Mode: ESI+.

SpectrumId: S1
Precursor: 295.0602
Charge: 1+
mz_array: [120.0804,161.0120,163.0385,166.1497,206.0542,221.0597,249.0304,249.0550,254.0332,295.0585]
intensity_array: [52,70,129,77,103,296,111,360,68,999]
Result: Losses from the precursor: CH2O2 to 249.0550, C2H2O3 to 221.0597. Fragments with one fitting formula: 120.0804 C8H10N+. tR 128 s.

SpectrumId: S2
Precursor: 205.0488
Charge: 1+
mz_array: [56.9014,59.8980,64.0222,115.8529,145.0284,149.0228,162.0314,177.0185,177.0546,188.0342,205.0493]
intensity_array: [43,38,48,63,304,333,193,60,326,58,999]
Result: Best ion formula, uncertain: C11H9O4+. tR 114 s.
Assigned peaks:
145.0284 C9H5O2+ (C2H4O2 lost)
149.0228 C8H5O3+ (C3H4O lost)
162.0314 C9H6O3+•
177.0185 C9H5O4+ (C2H4 lost)
177.0546 C10H9O3+ (CO lost)
205.0493 C11H9O4+ precursor
Ranked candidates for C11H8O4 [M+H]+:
prop-2-ynyl 1,3-benzodioxole-5-carboxylate, C#CCOC(=O)c1ccc2c(c1)OCO2: 11%
6-ethoxy-3-(oxomethylidene)-2-benzofuran-1-one, CCOc1ccc2c(c1)C(=O)OC2=C=O: 3%
4-hydroxy-7-methoxynaphthalene-1,2-dione, COc1ccc2c(c1)C(=O)C(=O)C=C2O: 3%
not listed: 83%

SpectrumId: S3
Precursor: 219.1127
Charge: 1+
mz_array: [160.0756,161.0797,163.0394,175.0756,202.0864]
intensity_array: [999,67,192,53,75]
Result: [M+H]+ of C12H14N2O2; probably N-Acetylserotonin, CC(=O)NCCc1c[nH]c2ccc(O)cc12 or a near isomer. Likely class: Indoles and derivatives. tR 116 s.
Assigned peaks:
160.0756 C10H10NO+ (C2H5NO lost)
175.0756 C11H11O2+ (CH4N2 lost)
202.0864 C12H12NO2+ (NH3 lost)
Ranked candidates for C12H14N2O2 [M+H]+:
N-Acetylserotonin, CC(=O)NCCc1c[nH]c2ccc(O)cc12: 35%
not listed: 65%

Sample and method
Source given for the study: C57BL/6N
MS platform: Q Exactive
Study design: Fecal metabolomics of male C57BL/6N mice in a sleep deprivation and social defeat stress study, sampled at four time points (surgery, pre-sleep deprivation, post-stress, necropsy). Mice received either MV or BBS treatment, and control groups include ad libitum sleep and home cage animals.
Latitude and longitude as deposited: 42.06 N, 87.67 W
Extract: methanol-water (1:1)
Material: rodent bedding
Time: necropsy
Method: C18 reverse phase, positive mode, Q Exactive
Data set: ONR Primary - Stool
Repository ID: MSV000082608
